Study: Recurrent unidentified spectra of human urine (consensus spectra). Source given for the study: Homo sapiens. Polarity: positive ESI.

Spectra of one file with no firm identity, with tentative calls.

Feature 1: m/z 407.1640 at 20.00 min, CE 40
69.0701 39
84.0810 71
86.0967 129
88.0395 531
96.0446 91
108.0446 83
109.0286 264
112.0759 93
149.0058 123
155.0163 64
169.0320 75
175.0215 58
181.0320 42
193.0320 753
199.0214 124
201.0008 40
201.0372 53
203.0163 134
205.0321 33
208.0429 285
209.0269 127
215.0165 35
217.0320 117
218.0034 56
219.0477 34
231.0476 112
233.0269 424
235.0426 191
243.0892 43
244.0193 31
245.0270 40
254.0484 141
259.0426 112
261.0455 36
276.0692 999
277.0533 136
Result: C20H27N2O5S+; most likely C20H26N2O5S as [M+H]+. No structure assigned. Estimated probability 0.83.
Fragment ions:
  m/z 84.0810 C5H10N+
  m/z 86.0967 C5H12N+
  m/z 88.0395 C3H6NO2+
  m/z 96.0446 C5H6NO+
  m/z 108.0446 C6H6NO+
  m/z 109.0286 C6H5O2+
  m/z 112.0759 C6H10NO+
  m/z 149.0058 C8H5OS+
  m/z 155.0163 C7H7O2S+
  m/z 169.0320 C8H9O2S+
  m/z 175.0215 C10H7OS+
  m/z 181.0320 C9H9O2S+
  m/z 193.0320 C10H9O2S+
  m/z 199.0214 C12H7OS+
  m/z 201.0372 C12H9OS+
  m/z 203.0163 C11H7O2S+
  m/z 208.0429 C10H10NO2S+
  m/z 209.0269 C10H9O3S+
  m/z 217.0320 C12H9O2S+
  m/z 231.0476 C13H11O2S+
  m/z 233.0269 C12H9O3S+
  m/z 235.0426 C12H11O3S+
  m/z 245.0270 C13H9O3S+
  m/z 254.0484 C11H12NO4S+
  m/z 259.0426 C14H11O3S+
  m/z 276.0692 C14H14NO3S+
  m/z 277.0533 C14H13O4S+

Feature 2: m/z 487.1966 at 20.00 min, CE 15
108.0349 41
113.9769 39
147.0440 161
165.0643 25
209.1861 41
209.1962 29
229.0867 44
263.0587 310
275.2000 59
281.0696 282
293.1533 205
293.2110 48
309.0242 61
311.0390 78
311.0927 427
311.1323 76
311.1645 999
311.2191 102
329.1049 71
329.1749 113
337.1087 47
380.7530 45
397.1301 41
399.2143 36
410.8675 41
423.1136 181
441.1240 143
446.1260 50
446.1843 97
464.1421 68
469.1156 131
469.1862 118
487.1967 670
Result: Tentative composition C26H31O9+. Estimated probability 0.84.
Fragment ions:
  m/z 147.0440 C9H7O2+
  m/z 229.0867 C14H13O3+
  m/z 275.2000 C18H27O2+
  m/z 293.1533 C20H21O2+
  m/z 309.0242 C13H9O9+
  m/z 311.0927 C18H15O5+
  m/z 311.1645 C20H23O3+
  m/z 329.1749 C20H25O4+
  m/z 469.1862 C26H29O8+
  m/z 487.1967 C26H31O9+ precursor

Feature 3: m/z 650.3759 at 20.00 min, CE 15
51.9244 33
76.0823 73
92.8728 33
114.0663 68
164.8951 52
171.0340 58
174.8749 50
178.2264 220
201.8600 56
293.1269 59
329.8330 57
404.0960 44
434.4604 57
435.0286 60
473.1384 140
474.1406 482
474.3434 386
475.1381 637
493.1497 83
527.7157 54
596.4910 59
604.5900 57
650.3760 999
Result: Precursor loses C6H8O6 to 474.3434. Small ions: 114.0663 C4H8N3O+.

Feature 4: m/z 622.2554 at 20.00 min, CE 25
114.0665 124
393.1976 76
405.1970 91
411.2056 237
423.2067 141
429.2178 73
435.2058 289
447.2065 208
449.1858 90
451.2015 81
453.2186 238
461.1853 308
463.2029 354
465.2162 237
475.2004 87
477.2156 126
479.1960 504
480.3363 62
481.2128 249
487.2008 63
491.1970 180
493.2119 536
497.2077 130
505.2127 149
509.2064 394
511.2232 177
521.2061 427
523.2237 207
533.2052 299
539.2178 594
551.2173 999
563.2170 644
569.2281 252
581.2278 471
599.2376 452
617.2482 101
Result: Precursor loses C5H7NO3 to 493.2119. Small ions: 114.0665 C4H8N3O+.

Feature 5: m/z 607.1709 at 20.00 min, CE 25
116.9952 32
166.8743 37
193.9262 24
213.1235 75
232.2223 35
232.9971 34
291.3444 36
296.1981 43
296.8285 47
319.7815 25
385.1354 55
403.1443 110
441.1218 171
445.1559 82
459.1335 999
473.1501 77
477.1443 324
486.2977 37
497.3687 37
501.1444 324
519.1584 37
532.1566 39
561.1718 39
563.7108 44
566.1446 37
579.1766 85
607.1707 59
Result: Ranked ion formulas (unconfirmed): C26H31N4O11S+ (78% of fragment height).

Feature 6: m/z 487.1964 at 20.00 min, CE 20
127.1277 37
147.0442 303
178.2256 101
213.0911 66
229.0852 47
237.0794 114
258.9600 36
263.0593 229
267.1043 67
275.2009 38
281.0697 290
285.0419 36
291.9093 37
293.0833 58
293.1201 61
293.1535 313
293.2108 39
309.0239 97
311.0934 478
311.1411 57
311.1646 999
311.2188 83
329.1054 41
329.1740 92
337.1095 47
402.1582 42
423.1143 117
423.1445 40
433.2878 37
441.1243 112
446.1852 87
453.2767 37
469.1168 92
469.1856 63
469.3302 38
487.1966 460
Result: Tentative composition C26H31O9+. Estimated probability 0.84.
Fragment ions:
  m/z 147.0442 C9H7O2+
  m/z 213.0911 C14H13O2+
  m/z 293.1535 C20H21O2+
  m/z 309.0239 C13H9O9+
  m/z 311.1646 C20H23O3+
  m/z 469.1856 C26H29O8+
  m/z 487.1966 C26H31O9+ precursor

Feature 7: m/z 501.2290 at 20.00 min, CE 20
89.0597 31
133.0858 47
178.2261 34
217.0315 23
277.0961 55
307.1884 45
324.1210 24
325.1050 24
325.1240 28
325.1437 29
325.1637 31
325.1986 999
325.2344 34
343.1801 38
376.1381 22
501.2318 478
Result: Tentative composition C22H38NaO11+. Estimated probability 0.66.
Fragment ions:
  m/z 133.0858 C6H13O3+
  m/z 307.1884 C16H28NaO4+
  m/z 325.1986 C16H30NaO5+
  m/z 501.2318 C22H38NaO11+ precursor

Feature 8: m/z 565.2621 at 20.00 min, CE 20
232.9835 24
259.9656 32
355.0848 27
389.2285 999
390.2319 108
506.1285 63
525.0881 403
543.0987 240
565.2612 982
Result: Ion formula C27H42NaO11+; adduct and structure open. This scan alone may not settle the call.
